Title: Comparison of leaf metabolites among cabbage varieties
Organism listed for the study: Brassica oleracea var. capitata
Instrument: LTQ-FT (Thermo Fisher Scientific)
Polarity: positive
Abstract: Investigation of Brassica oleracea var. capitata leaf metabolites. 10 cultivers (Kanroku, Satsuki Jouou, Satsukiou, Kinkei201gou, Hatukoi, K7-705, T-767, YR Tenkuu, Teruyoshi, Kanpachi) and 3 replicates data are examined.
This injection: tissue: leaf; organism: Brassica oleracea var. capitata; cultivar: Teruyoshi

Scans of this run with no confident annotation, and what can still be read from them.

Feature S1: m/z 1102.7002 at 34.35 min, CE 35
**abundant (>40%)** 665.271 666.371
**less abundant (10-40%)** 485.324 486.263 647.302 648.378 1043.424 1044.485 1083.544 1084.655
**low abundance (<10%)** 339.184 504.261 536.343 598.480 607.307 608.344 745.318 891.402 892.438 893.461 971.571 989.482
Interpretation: Tentatively Aureobasidin A, CCC(C)C1NC(=O)C2CCCN2C(=O)C(Cc2ccccc2)N(C)C(=O)C(Cc2ccccc2)NC(=O)C(C(C)C)N(C)C(=O)C(C(C)CC)OC(=O)C(C(C)(C)O)N(C)C(=O)C(CC(C)C)NC(=O)C(C(C)C)N(C)C1=O or a related isomer (C60H92N8O11, [M+H]+). What was isolated is the M+1 isotope of that ion.

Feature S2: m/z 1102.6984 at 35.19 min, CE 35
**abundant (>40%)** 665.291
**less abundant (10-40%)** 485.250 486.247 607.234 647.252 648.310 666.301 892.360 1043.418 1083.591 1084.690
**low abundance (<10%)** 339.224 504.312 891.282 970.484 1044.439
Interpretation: Tentatively Aureobasidin A, CCC(C)C1NC(=O)C2CCCN2C(=O)C(Cc2ccccc2)N(C)C(=O)C(Cc2ccccc2)NC(=O)C(C(C)C)N(C)C(=O)C(C(C)CC)OC(=O)C(C(C)(C)O)N(C)C(=O)C(CC(C)C)NC(=O)C(C(C)C)N(C)C1=O or a related isomer (C60H92N8O11, [M+H]+). What was isolated is the M+1 isotope of that ion.

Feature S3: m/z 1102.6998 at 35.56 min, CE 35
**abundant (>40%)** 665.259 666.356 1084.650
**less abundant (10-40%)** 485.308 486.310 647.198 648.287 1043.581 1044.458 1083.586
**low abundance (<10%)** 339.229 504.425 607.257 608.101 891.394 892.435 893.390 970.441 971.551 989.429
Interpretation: Tentatively Aureobasidin A, CCC(C)C1NC(=O)C2CCCN2C(=O)C(Cc2ccccc2)N(C)C(=O)C(Cc2ccccc2)NC(=O)C(C(C)C)N(C)C(=O)C(C(C)CC)OC(=O)C(C(C)(C)O)N(C)C(=O)C(CC(C)C)NC(=O)C(C(C)C)N(C)C1=O or a related isomer (C60H92N8O11, [M+H]+). What was isolated is the M+1 isotope of that ion.

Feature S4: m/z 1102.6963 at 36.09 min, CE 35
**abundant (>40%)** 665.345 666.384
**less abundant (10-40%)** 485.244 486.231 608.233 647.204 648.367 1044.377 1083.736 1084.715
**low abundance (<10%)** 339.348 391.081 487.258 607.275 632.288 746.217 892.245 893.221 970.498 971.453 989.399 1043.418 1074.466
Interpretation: Tentatively Aureobasidin A, CCC(C)C1NC(=O)C2CCCN2C(=O)C(Cc2ccccc2)N(C)C(=O)C(Cc2ccccc2)NC(=O)C(C(C)C)N(C)C(=O)C(C(C)CC)OC(=O)C(C(C)(C)O)N(C)C(=O)C(CC(C)C)NC(=O)C(C(C)C)N(C)C1=O or a related isomer (C60H92N8O11, [M+H]+). What was isolated is the M+1 isotope of that ion.

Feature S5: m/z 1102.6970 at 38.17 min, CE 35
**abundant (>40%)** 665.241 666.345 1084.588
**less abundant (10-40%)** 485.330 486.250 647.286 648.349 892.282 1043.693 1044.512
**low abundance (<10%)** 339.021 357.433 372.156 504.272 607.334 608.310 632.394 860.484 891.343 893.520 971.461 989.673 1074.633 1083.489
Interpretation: Tentatively Aureobasidin A, CCC(C)C1NC(=O)C2CCCN2C(=O)C(Cc2ccccc2)N(C)C(=O)C(Cc2ccccc2)NC(=O)C(C(C)C)N(C)C(=O)C(C(C)CC)OC(=O)C(C(C)(C)O)N(C)C(=O)C(CC(C)C)NC(=O)C(C(C)C)N(C)C1=O or a related isomer (C60H92N8O11, [M+H]+). What was isolated is the M+1 isotope of that ion.

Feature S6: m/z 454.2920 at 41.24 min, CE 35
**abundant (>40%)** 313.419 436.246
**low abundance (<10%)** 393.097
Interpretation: Best ion formula, uncertain: C21H45NO7P+. A better scan would help confirm this. Some main peaks are unassigned, so the spectrum may be mixed.

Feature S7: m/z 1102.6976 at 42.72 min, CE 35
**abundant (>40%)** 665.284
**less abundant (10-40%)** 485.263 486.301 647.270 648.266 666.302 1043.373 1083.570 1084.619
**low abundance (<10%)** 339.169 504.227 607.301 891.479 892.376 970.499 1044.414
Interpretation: Tentatively Aureobasidin A, CCC(C)C1NC(=O)C2CCCN2C(=O)C(Cc2ccccc2)N(C)C(=O)C(Cc2ccccc2)NC(=O)C(C(C)C)N(C)C(=O)C(C(C)CC)OC(=O)C(C(C)(C)O)N(C)C(=O)C(CC(C)C)NC(=O)C(C(C)C)N(C)C1=O or a related isomer (C60H92N8O11, [M+H]+). What was isolated is the M+1 isotope of that ion.

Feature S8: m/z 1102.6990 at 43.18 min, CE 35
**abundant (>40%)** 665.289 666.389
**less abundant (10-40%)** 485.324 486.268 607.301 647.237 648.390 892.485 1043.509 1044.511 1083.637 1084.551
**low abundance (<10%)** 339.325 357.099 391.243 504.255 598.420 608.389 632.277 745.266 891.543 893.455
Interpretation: Tentatively Aureobasidin A, CCC(C)C1NC(=O)C2CCCN2C(=O)C(Cc2ccccc2)N(C)C(=O)C(Cc2ccccc2)NC(=O)C(C(C)C)N(C)C(=O)C(C(C)CC)OC(=O)C(C(C)(C)O)N(C)C(=O)C(CC(C)C)NC(=O)C(C(C)C)N(C)C1=O or a related isomer (C60H92N8O11, [M+H]+). What was isolated is the M+1 isotope of that ion.

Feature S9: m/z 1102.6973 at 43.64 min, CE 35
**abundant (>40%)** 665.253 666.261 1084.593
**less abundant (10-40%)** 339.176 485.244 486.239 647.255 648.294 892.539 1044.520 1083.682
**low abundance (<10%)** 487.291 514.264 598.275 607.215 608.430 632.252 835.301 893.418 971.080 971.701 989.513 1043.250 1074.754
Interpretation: Tentatively Aureobasidin A, CCC(C)C1NC(=O)C2CCCN2C(=O)C(Cc2ccccc2)N(C)C(=O)C(Cc2ccccc2)NC(=O)C(C(C)C)N(C)C(=O)C(C(C)CC)OC(=O)C(C(C)(C)O)N(C)C(=O)C(CC(C)C)NC(=O)C(C(C)C)N(C)C1=O or a related isomer (C60H92N8O11, [M+H]+). What was isolated is the M+1 isotope of that ion.

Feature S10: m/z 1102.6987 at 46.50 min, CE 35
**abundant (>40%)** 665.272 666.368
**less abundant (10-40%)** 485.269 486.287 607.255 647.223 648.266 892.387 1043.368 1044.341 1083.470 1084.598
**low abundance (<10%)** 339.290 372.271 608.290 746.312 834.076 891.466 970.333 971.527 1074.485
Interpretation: Tentatively Aureobasidin A, CCC(C)C1NC(=O)C2CCCN2C(=O)C(Cc2ccccc2)N(C)C(=O)C(Cc2ccccc2)NC(=O)C(C(C)C)N(C)C(=O)C(C(C)CC)OC(=O)C(C(C)(C)O)N(C)C(=O)C(CC(C)C)NC(=O)C(C(C)C)N(C)C1=O or a related isomer (C60H92N8O11, [M+H]+). What was isolated is the M+1 isotope of that ion.

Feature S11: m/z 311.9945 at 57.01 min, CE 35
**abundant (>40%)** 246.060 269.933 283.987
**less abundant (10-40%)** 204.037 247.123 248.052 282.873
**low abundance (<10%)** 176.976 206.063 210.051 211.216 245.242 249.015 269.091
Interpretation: Reads as inorganic or metal-containing ion. A better scan would help confirm this.
